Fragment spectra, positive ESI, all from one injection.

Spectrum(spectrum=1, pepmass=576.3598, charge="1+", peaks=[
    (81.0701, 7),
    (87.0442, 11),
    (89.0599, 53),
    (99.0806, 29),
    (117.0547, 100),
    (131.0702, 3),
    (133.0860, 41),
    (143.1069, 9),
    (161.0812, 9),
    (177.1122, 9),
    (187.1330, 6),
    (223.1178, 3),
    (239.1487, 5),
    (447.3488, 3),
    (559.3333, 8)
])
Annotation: Low-mass fragments fit 143.1069 C8H15O2+, 133.0860 C6H13O3+, 117.0547 C5H9O3+, 99.0806 C6H11O+, 89.0599 C4H9O2+, 87.0442 C4H7O2+, 81.0701 C6H9+. Possible markers: 133.0860 (polyethylene glycol unit), 89.0599 (polyethylene glycol unit). No confident formula. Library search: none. It comes off at 6.0 min.

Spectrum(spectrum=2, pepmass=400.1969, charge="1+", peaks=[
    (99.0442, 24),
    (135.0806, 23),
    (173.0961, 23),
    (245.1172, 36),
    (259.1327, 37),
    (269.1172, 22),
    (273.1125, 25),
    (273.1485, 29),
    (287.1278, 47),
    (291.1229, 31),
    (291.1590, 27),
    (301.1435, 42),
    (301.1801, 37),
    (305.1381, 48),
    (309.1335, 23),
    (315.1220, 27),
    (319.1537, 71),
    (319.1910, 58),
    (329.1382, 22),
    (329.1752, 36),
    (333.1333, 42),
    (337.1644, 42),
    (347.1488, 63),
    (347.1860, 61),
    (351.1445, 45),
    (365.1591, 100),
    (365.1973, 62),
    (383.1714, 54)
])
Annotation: Low-mass fragments fit 135.0806 C9H11O+, 99.0442 C5H7O2+. No confident formula. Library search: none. It comes off at 6.0 min.

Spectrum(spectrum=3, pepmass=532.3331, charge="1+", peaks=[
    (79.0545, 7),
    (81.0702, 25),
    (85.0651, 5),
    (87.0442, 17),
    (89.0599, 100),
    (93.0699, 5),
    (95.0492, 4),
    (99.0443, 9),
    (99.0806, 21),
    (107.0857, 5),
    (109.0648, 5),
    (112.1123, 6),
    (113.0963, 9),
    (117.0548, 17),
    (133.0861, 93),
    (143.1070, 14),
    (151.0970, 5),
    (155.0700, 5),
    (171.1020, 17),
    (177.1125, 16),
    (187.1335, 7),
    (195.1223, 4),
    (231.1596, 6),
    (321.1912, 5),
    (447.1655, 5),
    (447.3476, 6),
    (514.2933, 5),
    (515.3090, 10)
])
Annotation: Low-mass fragments fit 171.1020 C9H15O3+, 143.1070 C8H15O2+, 133.0861 C6H13O3+, 117.0548 C5H9O3+, 113.0963 C7H13O+, 112.1123 C7H14N+, 99.0806 C6H11O+, 99.0443 C5H7O2+, 89.0599 C4H9O2+, 87.0442 C4H7O2+, 81.0702 C6H9+, 79.0545 C6H7+. Possible markers: 133.0861 (polyethylene glycol unit), 89.0599 (polyethylene glycol unit). No confident formula. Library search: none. It comes off at 6.0 min.

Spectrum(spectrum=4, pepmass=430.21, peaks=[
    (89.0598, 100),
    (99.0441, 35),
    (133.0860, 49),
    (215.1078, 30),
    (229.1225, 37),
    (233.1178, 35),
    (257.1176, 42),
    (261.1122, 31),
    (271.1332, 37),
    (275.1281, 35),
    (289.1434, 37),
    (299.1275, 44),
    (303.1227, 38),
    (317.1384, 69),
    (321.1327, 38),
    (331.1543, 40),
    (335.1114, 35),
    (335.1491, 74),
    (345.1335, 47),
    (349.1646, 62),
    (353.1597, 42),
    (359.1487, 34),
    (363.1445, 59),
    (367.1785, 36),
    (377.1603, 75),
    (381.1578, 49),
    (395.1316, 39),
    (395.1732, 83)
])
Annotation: Low-mass fragments fit 133.0860 C6H13O3+, 99.0441 C5H7O2+, 89.0598 C4H9O2+. Possible markers: 133.0860 (polyethylene glycol unit), 89.0598 (polyethylene glycol unit). No confident formula. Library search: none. It comes off at 6.0 min.

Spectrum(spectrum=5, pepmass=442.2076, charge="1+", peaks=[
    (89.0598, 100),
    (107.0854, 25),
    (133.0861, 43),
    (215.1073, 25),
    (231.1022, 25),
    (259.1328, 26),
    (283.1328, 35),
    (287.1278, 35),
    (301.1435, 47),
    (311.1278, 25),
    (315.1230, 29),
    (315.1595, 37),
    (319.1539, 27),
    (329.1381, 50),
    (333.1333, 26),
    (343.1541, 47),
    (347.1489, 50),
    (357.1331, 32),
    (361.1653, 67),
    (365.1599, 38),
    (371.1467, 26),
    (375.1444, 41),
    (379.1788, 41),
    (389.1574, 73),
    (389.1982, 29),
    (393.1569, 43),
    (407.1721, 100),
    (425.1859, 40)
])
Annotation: Low-mass fragments fit 133.0861 C6H13O3+, 107.0854 C8H11+, 89.0598 C4H9O2+. Possible markers: 133.0861 (polyethylene glycol unit), 89.0598 (polyethylene glycol unit). No confident formula. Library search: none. It comes off at 6.0 min.

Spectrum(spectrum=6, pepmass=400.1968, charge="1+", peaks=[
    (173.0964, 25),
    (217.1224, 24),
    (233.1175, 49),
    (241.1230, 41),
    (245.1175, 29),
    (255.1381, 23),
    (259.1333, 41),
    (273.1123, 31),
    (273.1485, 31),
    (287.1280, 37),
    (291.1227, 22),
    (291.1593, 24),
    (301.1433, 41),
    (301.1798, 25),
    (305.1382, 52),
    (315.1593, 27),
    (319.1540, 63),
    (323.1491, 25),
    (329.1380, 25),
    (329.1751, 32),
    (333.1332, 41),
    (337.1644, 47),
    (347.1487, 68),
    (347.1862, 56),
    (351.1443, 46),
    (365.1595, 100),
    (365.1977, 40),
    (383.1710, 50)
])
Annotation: No confident formula. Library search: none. It comes off at 6.1 min.

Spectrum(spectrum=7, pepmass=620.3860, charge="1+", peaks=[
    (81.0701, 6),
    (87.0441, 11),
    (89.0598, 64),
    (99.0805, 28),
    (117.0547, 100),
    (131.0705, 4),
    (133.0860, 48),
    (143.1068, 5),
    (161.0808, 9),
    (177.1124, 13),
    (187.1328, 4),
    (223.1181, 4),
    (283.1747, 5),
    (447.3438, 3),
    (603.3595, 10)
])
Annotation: Low-mass fragments fit 133.0860 C6H13O3+, 117.0547 C5H9O3+, 99.0805 C6H11O+, 89.0598 C4H9O2+, 87.0441 C4H7O2+, 81.0701 C6H9+. Possible markers: 133.0860 (polyethylene glycol unit), 89.0598 (polyethylene glycol unit). No confident formula. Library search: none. It comes off at 6.1 min.

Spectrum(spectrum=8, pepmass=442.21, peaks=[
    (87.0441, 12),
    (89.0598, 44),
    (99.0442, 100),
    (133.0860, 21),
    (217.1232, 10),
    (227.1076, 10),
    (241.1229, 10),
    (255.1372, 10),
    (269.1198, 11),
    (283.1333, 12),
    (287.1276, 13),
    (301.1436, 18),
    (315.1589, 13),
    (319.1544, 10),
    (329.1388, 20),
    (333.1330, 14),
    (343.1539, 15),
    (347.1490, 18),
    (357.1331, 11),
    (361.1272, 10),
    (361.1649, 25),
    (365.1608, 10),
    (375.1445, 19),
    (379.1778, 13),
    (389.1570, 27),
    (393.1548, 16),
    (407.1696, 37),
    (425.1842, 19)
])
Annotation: Low-mass fragments fit 133.0860 C6H13O3+, 99.0442 C5H7O2+, 89.0598 C4H9O2+, 87.0441 C4H7O2+. Possible markers: 133.0860 (polyethylene glycol unit), 89.0598 (polyethylene glycol unit). No confident formula. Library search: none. It comes off at 6.1 min.

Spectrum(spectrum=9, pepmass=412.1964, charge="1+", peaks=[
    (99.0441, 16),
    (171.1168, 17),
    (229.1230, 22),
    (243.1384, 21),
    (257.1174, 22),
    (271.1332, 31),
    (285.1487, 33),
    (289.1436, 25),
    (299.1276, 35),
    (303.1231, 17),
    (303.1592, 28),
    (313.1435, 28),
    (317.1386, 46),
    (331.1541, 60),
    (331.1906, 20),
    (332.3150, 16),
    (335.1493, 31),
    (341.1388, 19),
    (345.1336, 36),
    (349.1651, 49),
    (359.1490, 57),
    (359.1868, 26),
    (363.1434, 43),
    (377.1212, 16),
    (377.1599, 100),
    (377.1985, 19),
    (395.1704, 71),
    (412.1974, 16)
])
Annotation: Low-mass fragments fit 171.1168 C13H15+, 99.0441 C5H7O2+. No confident formula. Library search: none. It comes off at 6.1 min.

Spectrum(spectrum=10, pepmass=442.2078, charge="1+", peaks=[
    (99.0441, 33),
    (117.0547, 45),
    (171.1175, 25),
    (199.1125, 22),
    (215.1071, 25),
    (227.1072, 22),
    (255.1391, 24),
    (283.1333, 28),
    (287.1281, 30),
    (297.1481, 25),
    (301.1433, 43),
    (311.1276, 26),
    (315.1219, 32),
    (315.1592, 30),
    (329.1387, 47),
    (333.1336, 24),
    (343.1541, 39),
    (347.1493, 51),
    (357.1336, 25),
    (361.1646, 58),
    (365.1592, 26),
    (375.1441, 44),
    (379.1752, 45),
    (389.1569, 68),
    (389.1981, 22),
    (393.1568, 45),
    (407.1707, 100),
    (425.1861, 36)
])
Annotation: Low-mass fragments fit 171.1175 C13H15+, 117.0547 C5H9O3+, 99.0441 C5H7O2+. No confident formula. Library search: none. It comes off at 6.2 min.

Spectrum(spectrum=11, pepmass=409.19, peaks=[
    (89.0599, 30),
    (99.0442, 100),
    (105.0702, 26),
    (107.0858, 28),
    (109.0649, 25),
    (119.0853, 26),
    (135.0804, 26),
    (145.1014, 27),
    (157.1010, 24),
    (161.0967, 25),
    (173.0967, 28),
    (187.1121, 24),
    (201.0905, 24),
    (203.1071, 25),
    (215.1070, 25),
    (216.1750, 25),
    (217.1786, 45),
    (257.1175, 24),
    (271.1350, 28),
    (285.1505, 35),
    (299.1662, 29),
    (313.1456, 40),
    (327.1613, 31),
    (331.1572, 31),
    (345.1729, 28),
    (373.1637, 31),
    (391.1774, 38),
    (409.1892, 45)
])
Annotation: Low-mass fragments fit 157.1010 C12H13+, 145.1014 C11H13+, 135.0804 C9H11O+, 119.0853 C9H11+, 109.0649 C7H9O+, 107.0858 C8H11+, 105.0702 C8H9+, 99.0442 C5H7O2+, 89.0599 C4H9O2+. Possible markers: 89.0599 (polyethylene glycol unit). No confident formula. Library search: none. It comes off at 6.2 min.

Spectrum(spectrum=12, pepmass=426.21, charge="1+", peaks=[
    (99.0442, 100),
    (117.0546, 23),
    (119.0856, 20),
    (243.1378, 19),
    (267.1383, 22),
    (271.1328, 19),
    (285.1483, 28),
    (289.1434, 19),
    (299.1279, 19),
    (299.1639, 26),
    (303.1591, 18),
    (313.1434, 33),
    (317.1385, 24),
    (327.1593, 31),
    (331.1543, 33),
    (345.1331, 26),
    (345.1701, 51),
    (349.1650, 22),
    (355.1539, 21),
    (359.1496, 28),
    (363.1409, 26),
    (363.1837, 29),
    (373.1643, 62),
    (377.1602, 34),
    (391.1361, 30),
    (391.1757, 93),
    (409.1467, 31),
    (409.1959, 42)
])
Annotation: Low-mass fragments fit 119.0856 C9H11+, 117.0546 C5H9O3+, 99.0442 C5H7O2+. No confident formula. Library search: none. It comes off at 6.3 min.

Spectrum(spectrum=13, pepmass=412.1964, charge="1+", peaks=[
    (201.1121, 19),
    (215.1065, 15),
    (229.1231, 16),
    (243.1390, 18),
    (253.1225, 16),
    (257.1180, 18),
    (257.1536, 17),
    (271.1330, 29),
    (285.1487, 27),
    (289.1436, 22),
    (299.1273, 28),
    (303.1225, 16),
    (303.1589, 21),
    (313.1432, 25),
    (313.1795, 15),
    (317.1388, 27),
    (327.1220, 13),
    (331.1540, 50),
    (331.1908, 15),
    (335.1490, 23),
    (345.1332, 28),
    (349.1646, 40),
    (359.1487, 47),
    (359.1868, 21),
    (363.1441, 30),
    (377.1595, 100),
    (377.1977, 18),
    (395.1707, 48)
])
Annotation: No confident formula. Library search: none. It comes off at 6.3 min.

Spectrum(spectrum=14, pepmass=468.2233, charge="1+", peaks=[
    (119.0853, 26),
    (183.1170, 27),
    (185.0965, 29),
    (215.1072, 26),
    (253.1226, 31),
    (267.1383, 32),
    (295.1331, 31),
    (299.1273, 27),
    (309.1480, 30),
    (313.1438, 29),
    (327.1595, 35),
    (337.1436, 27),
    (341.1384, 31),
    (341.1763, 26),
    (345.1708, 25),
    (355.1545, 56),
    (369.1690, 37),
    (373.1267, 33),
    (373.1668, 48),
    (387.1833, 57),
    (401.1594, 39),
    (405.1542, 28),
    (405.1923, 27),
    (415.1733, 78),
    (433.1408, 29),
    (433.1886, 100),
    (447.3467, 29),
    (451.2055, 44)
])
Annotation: Low-mass fragments fit 119.0853 C9H11+. No confident formula. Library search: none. It comes off at 6.3 min.

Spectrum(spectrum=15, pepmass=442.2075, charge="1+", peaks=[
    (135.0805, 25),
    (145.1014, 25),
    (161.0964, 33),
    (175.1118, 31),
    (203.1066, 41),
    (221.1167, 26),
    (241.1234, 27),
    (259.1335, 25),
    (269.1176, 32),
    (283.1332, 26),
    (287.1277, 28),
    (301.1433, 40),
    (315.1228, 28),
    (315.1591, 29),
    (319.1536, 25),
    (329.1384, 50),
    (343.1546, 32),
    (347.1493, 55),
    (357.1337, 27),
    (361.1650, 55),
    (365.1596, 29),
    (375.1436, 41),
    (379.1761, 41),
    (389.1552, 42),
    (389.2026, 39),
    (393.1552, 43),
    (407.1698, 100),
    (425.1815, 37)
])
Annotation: Low-mass fragments fit 145.1014 C11H13+, 135.0805 C9H11O+. No confident formula. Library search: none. It comes off at 6.3 min.

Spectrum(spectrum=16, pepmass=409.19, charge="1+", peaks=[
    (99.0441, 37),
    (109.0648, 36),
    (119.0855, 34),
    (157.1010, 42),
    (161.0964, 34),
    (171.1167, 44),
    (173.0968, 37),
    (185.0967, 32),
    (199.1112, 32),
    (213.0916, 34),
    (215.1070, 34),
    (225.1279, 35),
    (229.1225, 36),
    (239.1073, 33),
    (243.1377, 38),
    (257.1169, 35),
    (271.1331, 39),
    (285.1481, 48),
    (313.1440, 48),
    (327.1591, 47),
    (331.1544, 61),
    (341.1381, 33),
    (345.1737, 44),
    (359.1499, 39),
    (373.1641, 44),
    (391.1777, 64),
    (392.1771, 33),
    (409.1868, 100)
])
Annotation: Reads as calcium adduct ion (CaC17H36NO5Cl+). (p = 0.80). It comes off at 6.4 min.

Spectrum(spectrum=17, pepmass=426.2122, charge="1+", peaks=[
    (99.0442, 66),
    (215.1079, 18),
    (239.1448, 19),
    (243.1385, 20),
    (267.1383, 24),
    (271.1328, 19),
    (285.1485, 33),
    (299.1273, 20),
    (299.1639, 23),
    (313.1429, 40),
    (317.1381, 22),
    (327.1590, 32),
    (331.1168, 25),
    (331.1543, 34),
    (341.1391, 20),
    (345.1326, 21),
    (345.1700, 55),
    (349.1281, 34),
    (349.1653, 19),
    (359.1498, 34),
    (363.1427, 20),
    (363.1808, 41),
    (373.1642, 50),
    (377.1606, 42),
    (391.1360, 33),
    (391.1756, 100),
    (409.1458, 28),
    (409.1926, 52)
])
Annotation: Low-mass fragments fit 99.0442 C5H7O2+. No confident formula. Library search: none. It comes off at 6.4 min.

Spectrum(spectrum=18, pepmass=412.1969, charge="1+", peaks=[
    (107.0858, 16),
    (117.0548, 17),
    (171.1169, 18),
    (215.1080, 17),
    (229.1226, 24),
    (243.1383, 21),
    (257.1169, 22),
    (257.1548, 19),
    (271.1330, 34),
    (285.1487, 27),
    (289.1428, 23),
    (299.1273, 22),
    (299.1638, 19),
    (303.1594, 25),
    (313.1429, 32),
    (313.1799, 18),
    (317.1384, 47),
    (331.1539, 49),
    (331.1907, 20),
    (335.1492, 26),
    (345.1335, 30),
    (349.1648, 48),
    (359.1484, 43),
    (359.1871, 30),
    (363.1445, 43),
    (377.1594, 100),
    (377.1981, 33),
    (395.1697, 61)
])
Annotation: Low-mass fragments fit 171.1169 C13H15+, 117.0548 C5H9O3+, 107.0858 C8H11+. No confident formula. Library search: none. It comes off at 6.4 min.

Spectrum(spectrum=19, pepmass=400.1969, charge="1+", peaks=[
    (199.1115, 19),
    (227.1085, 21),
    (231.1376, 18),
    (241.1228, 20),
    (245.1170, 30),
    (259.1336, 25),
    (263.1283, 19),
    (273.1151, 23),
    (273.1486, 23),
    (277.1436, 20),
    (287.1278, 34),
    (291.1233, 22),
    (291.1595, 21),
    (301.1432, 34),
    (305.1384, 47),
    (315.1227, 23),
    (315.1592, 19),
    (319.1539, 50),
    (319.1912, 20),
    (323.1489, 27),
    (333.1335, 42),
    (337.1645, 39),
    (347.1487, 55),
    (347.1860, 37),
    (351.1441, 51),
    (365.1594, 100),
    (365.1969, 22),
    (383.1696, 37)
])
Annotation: No confident formula. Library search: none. It comes off at 6.4 min.

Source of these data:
Source given for the study: environmental samples
Mass spectrometer: Q Exactive
Study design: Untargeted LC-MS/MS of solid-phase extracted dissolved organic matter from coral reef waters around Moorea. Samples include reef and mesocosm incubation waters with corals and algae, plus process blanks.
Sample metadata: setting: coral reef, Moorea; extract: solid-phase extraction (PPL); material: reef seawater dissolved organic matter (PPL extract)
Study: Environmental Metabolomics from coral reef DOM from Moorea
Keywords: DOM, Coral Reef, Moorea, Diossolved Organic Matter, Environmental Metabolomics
